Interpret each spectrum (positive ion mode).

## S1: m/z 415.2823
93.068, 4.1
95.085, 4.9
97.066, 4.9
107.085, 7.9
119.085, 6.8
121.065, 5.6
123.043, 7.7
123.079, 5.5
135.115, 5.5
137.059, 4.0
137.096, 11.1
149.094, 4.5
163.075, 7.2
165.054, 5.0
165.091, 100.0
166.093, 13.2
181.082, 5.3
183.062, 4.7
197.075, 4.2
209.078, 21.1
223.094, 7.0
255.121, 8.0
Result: Tentative composition C24H40NaO4+. Another ion of the same compound would help confirm this. (p = 0.87). RT 442 s.
Fragment ions: 95.085 C7H11+; 97.066 C6H9O+; 107.085 C8H11+; 119.085 C9H11+; 121.065 C8H9O+; 137.096 C9H13O+; 149.094 C8H14NaO+; 165.091 C10H13O2+; 181.082 C8H14NaO3+; 183.062 C7H12NaO4+; 209.078 C9H14NaO4+; 223.094 C10H16NaO4+

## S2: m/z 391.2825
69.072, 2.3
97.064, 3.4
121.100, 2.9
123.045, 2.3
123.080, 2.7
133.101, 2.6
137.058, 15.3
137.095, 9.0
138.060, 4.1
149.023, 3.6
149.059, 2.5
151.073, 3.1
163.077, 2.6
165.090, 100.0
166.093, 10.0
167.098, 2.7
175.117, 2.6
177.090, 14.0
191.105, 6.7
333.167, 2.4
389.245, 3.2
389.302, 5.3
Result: Tentative composition C24H39O4+. (p = 0.65). RT 438 s.
Ranked candidates for C24H38O4 [M+H]+: 9'-Carboxy-alpha-chromanol, Cc1c(C)c2c(c(C)c1O)CCC(C)(CCCC(C)CCCC(C)C(=O)O)O2 0.51; none of these 0.49
Fragment ions: 137.095 C9H13O+; 165.090 C10H13O2+; 177.090 C11H13O2+; 191.105 C12H15O2+

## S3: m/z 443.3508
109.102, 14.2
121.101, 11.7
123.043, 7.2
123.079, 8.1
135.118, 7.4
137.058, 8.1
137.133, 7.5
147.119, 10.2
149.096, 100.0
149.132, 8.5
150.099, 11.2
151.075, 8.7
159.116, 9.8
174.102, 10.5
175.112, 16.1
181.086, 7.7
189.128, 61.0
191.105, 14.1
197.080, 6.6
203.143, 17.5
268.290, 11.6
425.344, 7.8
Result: The ion is C29H47O3+. A better scan would help confirm this. (p = 0.94). RT 401 s.
Fragment ions: 109.102 C8H13+; 121.101 C9H13+; 135.118 C10H15+; 137.058 C8H9O2+; 137.133 C10H17+; 149.096 C10H13O+; 149.132 C11H17+; 151.075 C9H11O2+; 159.116 C12H15+; 175.112 C12H15O+; 181.086 C10H13O3+; 189.128 C13H17O+; 203.143 C14H19O+; 425.344 C29H45O2+

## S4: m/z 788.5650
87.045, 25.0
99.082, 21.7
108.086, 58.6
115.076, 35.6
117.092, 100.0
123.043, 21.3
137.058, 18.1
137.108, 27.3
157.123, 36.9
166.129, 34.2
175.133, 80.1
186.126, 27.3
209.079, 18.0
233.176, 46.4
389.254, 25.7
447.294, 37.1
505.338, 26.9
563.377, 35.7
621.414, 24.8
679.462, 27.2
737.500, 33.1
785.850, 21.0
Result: Small ions: 137.108 C8H13N2+, 99.082 C6H11O+, 87.045 C4H7O2+. RT 579 s.

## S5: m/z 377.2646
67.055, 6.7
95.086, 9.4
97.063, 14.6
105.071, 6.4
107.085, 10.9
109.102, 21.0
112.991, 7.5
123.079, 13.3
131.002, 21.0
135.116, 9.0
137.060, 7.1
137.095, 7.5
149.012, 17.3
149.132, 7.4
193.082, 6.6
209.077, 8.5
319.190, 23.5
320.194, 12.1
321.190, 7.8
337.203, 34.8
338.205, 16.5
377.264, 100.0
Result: Small ions: 109.102 C8H13+, 95.086 C7H11+, 67.055 C5H7+. RT 456 s.

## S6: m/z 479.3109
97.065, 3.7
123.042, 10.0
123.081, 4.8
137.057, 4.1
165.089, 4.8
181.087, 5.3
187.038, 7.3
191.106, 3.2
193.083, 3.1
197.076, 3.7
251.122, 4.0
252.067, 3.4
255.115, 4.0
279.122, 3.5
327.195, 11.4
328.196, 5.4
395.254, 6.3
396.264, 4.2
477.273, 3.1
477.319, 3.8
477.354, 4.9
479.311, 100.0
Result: Unassigned. RT 453 s.

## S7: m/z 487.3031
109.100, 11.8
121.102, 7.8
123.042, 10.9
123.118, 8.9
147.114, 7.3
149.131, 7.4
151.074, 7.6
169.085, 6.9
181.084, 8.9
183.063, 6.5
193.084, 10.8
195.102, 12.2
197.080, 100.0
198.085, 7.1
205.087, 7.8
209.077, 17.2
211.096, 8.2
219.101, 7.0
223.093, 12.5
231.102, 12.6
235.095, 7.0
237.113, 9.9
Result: Tentative composition C29H43O6+. (p = 0.75). RT 474 s.
Fragment ions: 109.100 C8H13+; 121.102 C9H13+; 123.118 C9H15+; 149.131 C11H17+; 151.074 C9H11O2+; 169.085 C9H13O3+; 181.084 C10H13O3+; 195.102 C11H15O3+; 197.080 C10H13O4+; 205.087 C12H13O3+; 211.096 C11H15O4+; 219.101 C13H15O3+; 231.102 C14H15O3+; 235.095 C13H15O4+; 237.113 C13H17O4+

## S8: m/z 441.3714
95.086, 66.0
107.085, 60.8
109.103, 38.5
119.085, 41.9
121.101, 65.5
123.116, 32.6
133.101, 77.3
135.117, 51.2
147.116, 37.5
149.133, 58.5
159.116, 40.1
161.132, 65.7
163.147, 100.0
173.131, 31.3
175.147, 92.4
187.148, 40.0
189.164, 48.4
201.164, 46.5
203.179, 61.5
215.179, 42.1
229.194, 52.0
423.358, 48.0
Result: The ion is C30H49O2+. Likely class: Prenol lipids. A better scan would help confirm this. (p = 0.94). RT 444 s.
Fragment ions: 95.086 C7H11+; 107.085 C8H11+; 109.103 C8H13+; 119.085 C9H11+; 121.101 C9H13+; 123.116 C9H15+; 133.101 C10H13+; 135.117 C10H15+; 147.116 C11H15+; 149.133 C11H17+; 159.116 C12H15+; 161.132 C12H17+; 163.147 C12H19+; 175.147 C13H19+; 187.148 C14H19+; 189.164 C14H21+; 201.164 C15H21+; 203.179 C15H23+; 215.179 C16H23+; 229.194 C17H25+

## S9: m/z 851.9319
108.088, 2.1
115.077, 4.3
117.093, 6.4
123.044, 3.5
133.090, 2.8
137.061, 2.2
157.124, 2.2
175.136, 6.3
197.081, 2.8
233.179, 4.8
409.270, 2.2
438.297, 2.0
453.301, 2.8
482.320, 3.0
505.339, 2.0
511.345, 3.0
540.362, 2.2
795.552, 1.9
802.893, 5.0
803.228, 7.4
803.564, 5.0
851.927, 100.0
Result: Small ions: 157.124 C9H17O2+. RT 594 s.

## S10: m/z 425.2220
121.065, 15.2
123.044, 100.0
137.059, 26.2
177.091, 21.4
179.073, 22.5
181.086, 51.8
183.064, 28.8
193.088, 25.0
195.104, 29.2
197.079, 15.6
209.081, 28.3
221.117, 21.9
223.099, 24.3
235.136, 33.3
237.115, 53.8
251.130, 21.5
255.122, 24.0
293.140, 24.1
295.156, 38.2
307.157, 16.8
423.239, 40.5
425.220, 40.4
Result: No confident match or formula. RT 624 s.

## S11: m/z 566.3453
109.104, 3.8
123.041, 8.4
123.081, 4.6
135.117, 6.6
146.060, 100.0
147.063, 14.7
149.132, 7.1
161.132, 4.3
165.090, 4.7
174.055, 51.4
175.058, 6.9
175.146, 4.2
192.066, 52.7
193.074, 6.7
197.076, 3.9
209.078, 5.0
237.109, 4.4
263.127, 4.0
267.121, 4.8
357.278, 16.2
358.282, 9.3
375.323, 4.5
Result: C34H48NO6+; most likely C34H47NO6 as [M+H]+. No structure assigned. (p = 0.88). RT 414 s.
Ranked candidates for C34H47NO6 [M+H]+: CC(CCC(=O)O)C1CCC2C3C(O)CC4CC(OC(=O)CC5C(=O)Nc6ccccc65)CCC4(C)C3CCC12C (in silico) 0.17; CC(CCC(=O)O)C1CCC2C3CC(O)C4CC(OC(=O)CC5C(=O)Nc6ccccc65)CCC4(C)C3CCC12C (in silico) 0.05; none of these 0.78
Fragment ions: 123.081 C8H11O+; 135.117 C10H15+; 146.060 C9H8NO+; 149.132 C11H17+; 161.132 C12H17+; 165.090 C10H13O2+; 174.055 C10H8NO2+; 192.066 C10H10NO3+; 267.121 C14H19O5+; 357.278 C24H37O2+; 375.323 C25H43O2+

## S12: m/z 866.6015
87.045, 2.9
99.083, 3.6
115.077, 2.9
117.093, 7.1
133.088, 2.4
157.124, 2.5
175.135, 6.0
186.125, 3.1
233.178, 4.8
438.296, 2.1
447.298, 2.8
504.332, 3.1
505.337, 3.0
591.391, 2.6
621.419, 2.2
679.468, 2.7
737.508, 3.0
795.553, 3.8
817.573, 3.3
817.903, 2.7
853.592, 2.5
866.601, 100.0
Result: Small ions: 157.124 C9H17O2+, 117.093 C6H13O2+, 87.045 C4H7O2+. RT 588 s.

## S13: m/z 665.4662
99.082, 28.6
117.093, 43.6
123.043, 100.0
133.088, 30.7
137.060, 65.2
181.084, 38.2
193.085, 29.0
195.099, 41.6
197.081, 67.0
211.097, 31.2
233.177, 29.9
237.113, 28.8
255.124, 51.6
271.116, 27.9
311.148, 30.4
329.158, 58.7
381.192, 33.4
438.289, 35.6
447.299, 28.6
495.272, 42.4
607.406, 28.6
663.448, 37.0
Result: Small ions: 117.093 C6H13O2+, 99.082 C6H11O+. RT 585 s.

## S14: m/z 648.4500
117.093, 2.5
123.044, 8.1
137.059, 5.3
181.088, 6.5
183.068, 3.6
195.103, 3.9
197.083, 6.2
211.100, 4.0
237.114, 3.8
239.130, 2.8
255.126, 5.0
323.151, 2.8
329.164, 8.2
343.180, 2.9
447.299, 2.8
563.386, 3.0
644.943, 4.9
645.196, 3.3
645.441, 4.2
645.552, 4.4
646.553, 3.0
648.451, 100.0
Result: Candidate ion formulas, none certain: C34H66NO8S+ (76% of fragment height). RT 621 s.

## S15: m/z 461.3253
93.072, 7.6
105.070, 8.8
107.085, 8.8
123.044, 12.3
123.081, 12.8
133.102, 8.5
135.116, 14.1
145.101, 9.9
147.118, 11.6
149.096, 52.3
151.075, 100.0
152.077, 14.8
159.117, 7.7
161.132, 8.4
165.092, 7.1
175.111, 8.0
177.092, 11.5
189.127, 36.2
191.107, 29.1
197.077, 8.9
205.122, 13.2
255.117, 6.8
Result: C28H45O5+; most likely C28H44O5 as [M+H]+. No structure assigned. Likely class: Prenol lipids. A better scan would help confirm this. (p = 0.76). RT 394 s.
Fragment ions: 93.072 C7H9+; 105.070 C8H9+; 107.085 C8H11+; 123.081 C8H11O+; 133.102 C10H13+; 135.116 C10H15+; 145.101 C11H13+; 147.118 C11H15+; 149.096 C10H13O+; 151.075 C9H11O2+; 159.117 C12H15+; 161.132 C12H17+; 165.092 C10H13O2+; 175.111 C12H15O+; 177.092 C11H13O2+; 189.127 C13H17O+; 191.107 C12H15O2+; 205.122 C13H17O2+

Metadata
Species: Mus musculus
MS platform: maXis
Preparation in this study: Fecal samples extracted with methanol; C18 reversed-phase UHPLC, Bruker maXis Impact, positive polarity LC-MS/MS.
Material: feces
Extract: methanol
Method: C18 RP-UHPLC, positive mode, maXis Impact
Project: SEED Mouse Fecal
Tags: mouse, fecal, SEED
MassIVE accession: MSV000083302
